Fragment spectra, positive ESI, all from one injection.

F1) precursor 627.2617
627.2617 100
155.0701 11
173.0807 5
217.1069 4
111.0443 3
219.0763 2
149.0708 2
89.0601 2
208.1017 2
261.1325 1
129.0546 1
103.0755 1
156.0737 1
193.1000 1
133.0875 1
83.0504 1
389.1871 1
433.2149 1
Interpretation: Ion formula probably C28H44NaO14+. Another ion of the same compound would help confirm this. Retention 311 s.
Peaks:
- 83.0504 C5H7O+
- 89.0601 C4H9O2+
- 103.0755 C5H11O2+
- 111.0443 C6H7O2+
- 129.0546 C6H9O3+
- 627.2617 precursor

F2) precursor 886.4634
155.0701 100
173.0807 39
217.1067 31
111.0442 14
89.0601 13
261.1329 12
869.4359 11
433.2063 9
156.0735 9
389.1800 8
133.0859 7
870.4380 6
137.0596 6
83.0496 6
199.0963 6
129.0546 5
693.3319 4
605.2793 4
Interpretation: Ion formula probably C40H72NO20+. Retention 303 s.
Peaks:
- 83.0496 C5H7O+
- 89.0601 C4H9O2+
- 111.0442 C6H7O2+
- 129.0546 C6H9O3+
- 137.0596 C8H9O2+
- 199.0963 C10H15O4+
- 217.1067 C10H17O5+
- 261.1329 C12H21O6+
- 389.1800 C18H29O9+
- 433.2063 C20H33O10+
- 693.3319 C32H53O16+ (C8H19NO4 lost)
- 869.4359 C40H69O20+ (NH3 lost)
- 870.4380 C39H68NO20+ (CH4 lost)

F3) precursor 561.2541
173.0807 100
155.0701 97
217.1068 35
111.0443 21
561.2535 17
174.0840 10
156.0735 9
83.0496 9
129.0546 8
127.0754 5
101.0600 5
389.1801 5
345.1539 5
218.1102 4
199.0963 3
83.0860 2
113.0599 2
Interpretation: Ion formula probably C26H41O13+. Another ion of the same compound would help confirm this. Retention 294 s.
Peaks:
- 83.0496 C5H7O+
- 101.0600 C5H9O2+
- 111.0443 C6H7O2+
- 127.0754 C7H11O2+
- 129.0546 C6H9O3+
- 217.1068 C10H17O5+
- 345.1539 C16H25O8+
- 389.1801 C18H29O9+ (C8H12O4 lost)
- 561.2535 precursor

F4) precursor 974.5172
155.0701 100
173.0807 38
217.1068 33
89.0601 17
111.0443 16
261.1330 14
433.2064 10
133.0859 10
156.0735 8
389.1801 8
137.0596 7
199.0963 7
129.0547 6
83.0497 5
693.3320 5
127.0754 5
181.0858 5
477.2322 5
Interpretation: Ion formula probably C44H80NO22+. Retention 304 s.
Peaks:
- 83.0497 C5H7O+
- 89.0601 C4H9O2+
- 111.0443 C6H7O2+
- 127.0754 C7H11O2+
- 129.0547 C6H9O3+
- 137.0596 C8H9O2+
- 181.0858 C10H13O3+
- 199.0963 C10H15O4+
- 217.1068 C10H17O5+
- 261.1330 C12H21O6+
- 389.1801 C18H29O9+
- 433.2064 C20H33O10+
- 693.3320 C32H53O16+

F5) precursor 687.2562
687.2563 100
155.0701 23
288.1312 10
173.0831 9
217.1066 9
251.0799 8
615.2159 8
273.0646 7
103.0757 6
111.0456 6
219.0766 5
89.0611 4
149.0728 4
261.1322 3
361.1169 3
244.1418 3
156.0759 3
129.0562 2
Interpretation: Low-mass fragments fit 111.0456 C6H7O2+, 89.0611 C4H9O2+. Often a marker: 89.0611 (polyethylene glycol unit); isomers are possible. Ranked ion formulas (unconfirmed): C25H43N4O18+ 0.10. Retention 307 s.

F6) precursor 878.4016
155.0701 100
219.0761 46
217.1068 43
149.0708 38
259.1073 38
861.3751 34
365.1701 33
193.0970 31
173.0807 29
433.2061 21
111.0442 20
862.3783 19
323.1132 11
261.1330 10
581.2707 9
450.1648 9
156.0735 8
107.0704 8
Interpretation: Ion formula probably C41H60N5O16+. Retention 312 s.
Peaks:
- 107.0704 C4H11O3+
- 111.0442 C6H7O2+
- 149.0708 C8H9N2O+
- 193.0970 C10H13N2O2+
- 217.1068 C10H17O5+
- 219.0761 C11H11N2O3+
- 259.1073 C14H15N2O3+
- 861.3751 C41H57N4O16+ (NH3 lost)
- 862.3783 C40H56N5O16+ (CH4 lost)

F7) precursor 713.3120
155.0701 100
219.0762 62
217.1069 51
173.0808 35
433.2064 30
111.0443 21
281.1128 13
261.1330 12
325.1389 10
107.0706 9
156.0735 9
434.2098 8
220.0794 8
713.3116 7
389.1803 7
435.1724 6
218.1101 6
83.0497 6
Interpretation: Low-mass fragments fit 107.0706 C4H11O3+. Retention 293 s.

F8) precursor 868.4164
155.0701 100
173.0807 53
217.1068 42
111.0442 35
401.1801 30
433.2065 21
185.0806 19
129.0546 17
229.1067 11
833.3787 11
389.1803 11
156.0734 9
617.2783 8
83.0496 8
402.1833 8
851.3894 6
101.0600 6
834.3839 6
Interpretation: Ion formula probably C39H66NO20+. Retention 304 s.
Peaks:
- 83.0496 C5H7O+
- 101.0600 C5H9O2+
- 111.0442 C6H7O2+
- 129.0546 C6H9O3+
- 185.0806 C9H13O4+
- 217.1068 C10H17O5+
- 229.1067 C11H17O5+
- 389.1803 C18H29O9+
- 401.1801 C19H29O9+
- 433.2065 C20H33O10+
- 617.2783 C29H45O14+
- 833.3787 C39H61O19+ (H2O + NH3 lost)
- 834.3839 C38H60NO19+ (CH6O lost)
- 851.3894 C39H63O20+ (NH3 lost)

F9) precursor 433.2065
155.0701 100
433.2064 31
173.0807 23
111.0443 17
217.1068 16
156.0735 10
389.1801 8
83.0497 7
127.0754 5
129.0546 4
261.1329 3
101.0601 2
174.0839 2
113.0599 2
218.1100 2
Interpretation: Tentatively 1,4,7,14,17,20-hexaoxacyclohexacosane-8,13,21,26-tetrone, O=C1CCCCC(=O)OCCOCCOC(=O)CCCCC(=O)OCCOCCO1 (C20H32O10, [M+H]+). Class: Carboxylic acids and derivatives. Retention 300 s.
Structure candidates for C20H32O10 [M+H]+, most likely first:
- 1,4,7,14,17,20-hexaoxacyclohexacosane-8,13,21,26-tetrone, O=C1CCCCC(=O)OCCOCCOC(=O)CCCCC(=O)OCCOCCO1, p=67%
- not listed, p=33%
Peaks:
- 83.0497 C5H7O+
- 111.0443 C6H7O2+
- 127.0754 C7H11O2+
- 129.0546 C6H9O3+
- 217.1068 C10H17O5+
- 389.1801 C18H29O9+ (C2H4O lost)
- 433.2064 precursor

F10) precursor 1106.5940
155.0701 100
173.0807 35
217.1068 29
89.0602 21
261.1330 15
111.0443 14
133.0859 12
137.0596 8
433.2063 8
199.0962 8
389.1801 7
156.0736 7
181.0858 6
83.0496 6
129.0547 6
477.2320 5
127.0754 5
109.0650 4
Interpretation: Ion C50H92NO25+, likely [M+NH4]+ of C50H88O25; structure open. Retention 301 s.
Peaks:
- 83.0496 C5H7O+
- 89.0602 C4H9O2+
- 109.0650 C7H9O+
- 111.0443 C6H7O2+
- 127.0754 C7H11O2+
- 129.0547 C6H9O3+
- 137.0596 C8H9O2+
- 181.0858 C10H13O3+
- 199.0962 C10H15O4+
- 217.1068 C10H17O5+
- 261.1330 C12H21O6+
- 389.1801 C18H29O9+
- 433.2063 C20H33O10+

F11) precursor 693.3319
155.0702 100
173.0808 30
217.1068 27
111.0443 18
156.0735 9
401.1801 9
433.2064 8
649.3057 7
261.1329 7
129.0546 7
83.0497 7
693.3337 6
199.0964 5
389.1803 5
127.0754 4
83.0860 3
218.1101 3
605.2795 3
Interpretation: Ion C32H53O16+, likely [M+H]+ of C32H52O16; structure open. Retention 309 s.
Peaks:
- 83.0497 C5H7O+
- 111.0443 C6H7O2+
- 127.0754 C7H11O2+
- 129.0546 C6H9O3+
- 199.0964 C10H15O4+
- 217.1068 C10H17O5+
- 261.1329 C12H21O6+
- 389.1803 C18H29O9+
- 401.1801 C19H29O9+
- 433.2064 C20H33O10+
- 649.3057 C30H49O15+ (C2H4O lost)
- 693.3337 precursor

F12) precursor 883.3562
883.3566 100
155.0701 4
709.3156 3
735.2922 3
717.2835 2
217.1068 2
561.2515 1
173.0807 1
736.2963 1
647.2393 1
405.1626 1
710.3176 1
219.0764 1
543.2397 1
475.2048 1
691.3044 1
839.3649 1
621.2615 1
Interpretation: Mass differences fit CO2 to 839.3649. Retention 308 s.

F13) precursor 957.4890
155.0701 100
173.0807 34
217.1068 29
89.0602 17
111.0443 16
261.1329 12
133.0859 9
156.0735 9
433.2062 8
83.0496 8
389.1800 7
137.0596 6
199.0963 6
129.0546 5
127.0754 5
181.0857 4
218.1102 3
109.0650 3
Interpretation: Ion formula probably C44H77O22+. Another ion of the same compound would help confirm this. Retention 299 s.
Peaks:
- 83.0496 C5H7O+
- 89.0602 C4H9O2+
- 111.0443 C6H7O2+
- 127.0754 C7H11O2+
- 129.0546 C6H9O3+
- 137.0596 C8H9O2+
- 199.0963 C10H15O4+
- 217.1068 C10H17O5+
- 261.1329 C12H21O6+
- 389.1800 C18H29O9+
- 433.2062 C20H33O10+

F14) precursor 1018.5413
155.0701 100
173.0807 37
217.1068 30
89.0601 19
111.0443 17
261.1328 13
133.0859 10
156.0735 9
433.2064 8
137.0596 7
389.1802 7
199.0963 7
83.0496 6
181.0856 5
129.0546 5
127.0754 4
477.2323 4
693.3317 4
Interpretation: Ion formula probably C46H84NO23+. Retention 299 s.
Peaks:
- 83.0496 C5H7O+
- 89.0601 C4H9O2+
- 111.0443 C6H7O2+
- 127.0754 C7H11O2+
- 129.0546 C6H9O3+
- 137.0596 C8H9O2+
- 181.0856 C10H13O3+
- 199.0963 C10H15O4+
- 217.1068 C10H17O5+
- 261.1328 C12H21O6+
- 389.1802 C18H29O9+
- 433.2064 C20H33O10+

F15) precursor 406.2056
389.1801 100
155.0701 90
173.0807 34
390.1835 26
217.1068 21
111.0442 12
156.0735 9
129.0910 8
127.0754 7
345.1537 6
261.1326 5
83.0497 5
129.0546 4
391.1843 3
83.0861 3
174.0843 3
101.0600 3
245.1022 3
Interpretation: [M+NH4]+ of C18H28O9; a weak lead is 1,4,7,14,17-pentaoxacyclotricosane-8,13,18,23-tetrone, O=C1CCCCC(=O)OCCOC(=O)CCCCC(=O)OCCOCCO1 or something close to it. Retention 308 s.
Structure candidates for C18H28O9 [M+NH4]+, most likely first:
- 1,4,7,14,17-pentaoxacyclotricosane-8,13,18,23-tetrone, O=C1CCCCC(=O)OCCOC(=O)CCCCC(=O)OCCOCCO1, p=36%
- not listed, p=64%
Peaks:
- 83.0497 C5H7O+
- 111.0442 C6H7O2+
- 127.0754 C7H11O2+
- 129.0546 C6H9O3+
- 129.0910 C7H13O2+
- 217.1068 C10H17O5+ (C8H15NO4 lost)
- 261.1326 C12H21O6+ (C6H11NO3 lost)
- 345.1537 C16H25O8+ (C2H7NO lost)
- 389.1801 C18H29O9+ (NH3 lost)

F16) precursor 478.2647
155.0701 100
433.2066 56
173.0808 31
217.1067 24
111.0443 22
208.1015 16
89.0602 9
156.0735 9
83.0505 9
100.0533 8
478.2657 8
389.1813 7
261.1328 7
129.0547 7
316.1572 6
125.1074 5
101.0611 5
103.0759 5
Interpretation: Mass differences fit C2H7N to 433.2066. Low-mass fragments fit 101.0611 C5H9O2+, 89.0602 C4H9O2+, 83.0505 C5H7O+. Retention 305 s.

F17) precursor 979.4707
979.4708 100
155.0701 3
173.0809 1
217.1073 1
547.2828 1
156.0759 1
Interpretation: Ion formula probably C44H76NaO22+. Another ion of the same compound would help confirm this. Retention 301 s.
Peaks:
- 217.1073 C10H17O5+
- 979.4708 precursor

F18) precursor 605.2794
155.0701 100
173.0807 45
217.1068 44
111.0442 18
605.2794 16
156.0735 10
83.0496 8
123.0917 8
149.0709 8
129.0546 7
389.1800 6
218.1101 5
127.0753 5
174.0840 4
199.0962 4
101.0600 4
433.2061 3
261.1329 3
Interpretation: Ion C28H45O14+, likely [M+H]+ of C28H44O14; structure open. Retention 307 s.
Peaks:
- 83.0496 C5H7O+
- 111.0442 C6H7O2+
- 127.0753 C7H11O2+
- 129.0546 C6H9O3+
- 199.0962 C10H15O4+
- 217.1068 C10H17O5+
- 389.1800 C18H29O9+
- 605.2794 precursor

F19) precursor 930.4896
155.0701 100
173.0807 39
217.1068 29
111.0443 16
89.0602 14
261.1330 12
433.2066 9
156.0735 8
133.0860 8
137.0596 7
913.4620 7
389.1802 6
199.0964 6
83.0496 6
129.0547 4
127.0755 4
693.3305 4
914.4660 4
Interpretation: Ion formula probably C42H76NO21+. Retention 303 s.
Peaks:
- 83.0496 C5H7O+
- 89.0602 C4H9O2+
- 111.0443 C6H7O2+
- 127.0755 C7H11O2+
- 129.0547 C6H9O3+
- 137.0596 C8H9O2+
- 199.0964 C10H15O4+
- 217.1068 C10H17O5+
- 261.1330 C12H21O6+
- 389.1802 C18H29O9+
- 433.2066 C20H33O10+
- 693.3305 C32H53O16+
- 913.4620 C42H73O21+ (NH3 lost)

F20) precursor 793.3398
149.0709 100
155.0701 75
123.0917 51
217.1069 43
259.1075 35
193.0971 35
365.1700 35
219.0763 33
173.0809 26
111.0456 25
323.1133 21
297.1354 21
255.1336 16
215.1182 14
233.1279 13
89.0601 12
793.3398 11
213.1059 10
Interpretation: Low-mass fragments fit 111.0456 C6H7O2+, 89.0601 C4H9O2+. Retention 309 s.

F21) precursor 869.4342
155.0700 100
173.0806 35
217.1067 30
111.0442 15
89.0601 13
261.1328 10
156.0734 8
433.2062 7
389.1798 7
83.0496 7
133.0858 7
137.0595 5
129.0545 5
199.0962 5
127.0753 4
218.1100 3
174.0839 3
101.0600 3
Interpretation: Ion formula probably C40H69O20+. Another ion of the same compound would help confirm this. Retention 297 s.
Peaks:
- 83.0496 C5H7O+
- 89.0601 C4H9O2+
- 111.0442 C6H7O2+
- 127.0753 C7H11O2+
- 129.0545 C6H9O3+
- 137.0595 C8H9O2+
- 199.0962 C10H15O4+
- 217.1067 C10H17O5+
- 261.1328 C12H21O6+
- 389.1798 C18H29O9+
- 433.2062 C20H33O10+

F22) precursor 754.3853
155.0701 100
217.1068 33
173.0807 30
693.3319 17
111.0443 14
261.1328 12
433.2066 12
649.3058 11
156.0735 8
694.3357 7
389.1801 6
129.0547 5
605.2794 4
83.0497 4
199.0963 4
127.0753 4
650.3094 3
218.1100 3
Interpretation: Ion C34H60NO17+, likely [M+NH4]+ of C34H56O17; structure open. Retention 312 s.
Peaks:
- 83.0497 C5H7O+
- 111.0443 C6H7O2+
- 129.0547 C6H9O3+
- 217.1068 C10H17O5+
- 261.1328 C12H21O6+
- 389.1801 C18H29O9+
- 433.2066 C20H33O10+
- 605.2794 C28H45O14+ (C6H15NO3 lost)
- 649.3058 C30H49O15+ (C4H11NO2 lost)
- 693.3319 C32H53O16+ (C2H7NO lost)

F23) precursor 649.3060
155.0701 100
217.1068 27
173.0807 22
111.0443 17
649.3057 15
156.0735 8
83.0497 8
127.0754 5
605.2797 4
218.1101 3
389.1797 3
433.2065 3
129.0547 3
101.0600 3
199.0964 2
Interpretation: Ion formula probably C30H49O15+. Retention 298 s.
Structure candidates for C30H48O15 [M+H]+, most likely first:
- O=C1CCCCC(=O)OCCOCCOC(=O)CCCCC(=O)OCCOCCOC(=O)CCCCC(=O)OCCOCCO1 (in silico), p=22%
- not listed, p=78%
Peaks:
- 83.0497 C5H7O+
- 111.0443 C6H7O2+
- 127.0754 C7H11O2+
- 217.1068 C10H17O5+
- 605.2797 C28H45O14+ (C2H4O lost)
- 649.3057 precursor

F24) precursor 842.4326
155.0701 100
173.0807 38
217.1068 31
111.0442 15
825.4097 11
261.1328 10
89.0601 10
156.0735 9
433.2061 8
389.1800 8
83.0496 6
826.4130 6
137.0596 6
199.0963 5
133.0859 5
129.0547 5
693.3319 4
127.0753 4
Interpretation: Mass differences fit NH3 to 825.4097. Low-mass fragments fit 89.0601 C4H9O2+. Retention 297 s.

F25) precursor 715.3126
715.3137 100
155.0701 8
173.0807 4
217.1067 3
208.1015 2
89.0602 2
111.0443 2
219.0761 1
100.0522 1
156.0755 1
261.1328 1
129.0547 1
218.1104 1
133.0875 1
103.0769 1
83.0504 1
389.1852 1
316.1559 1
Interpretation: Ion C32H52NaO16+, likely [M+Na]+ of C32H52O16; structure open. Class: Carboxylic acids and derivatives. Another ion of the same compound would help confirm this. Retention 302 s.
Peaks:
- 83.0504 C5H7O+
- 89.0602 C4H9O2+
- 103.0769 C5H11O2+
- 111.0443 C6H7O2+
- 129.0547 C6H9O3+
- 715.3137 precursor

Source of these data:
Organism: Homo sapiens
Instrument: Q Exactive
Study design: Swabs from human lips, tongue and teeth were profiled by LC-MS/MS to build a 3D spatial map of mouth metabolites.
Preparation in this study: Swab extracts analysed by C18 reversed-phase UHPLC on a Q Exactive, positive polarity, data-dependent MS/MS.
Material: mouth swab
Method: C18 RP-UHPLC, Q Exactive, positive mode
Dataset: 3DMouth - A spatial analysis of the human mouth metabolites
Keywords: Human, Swab, Mouth, Teeth
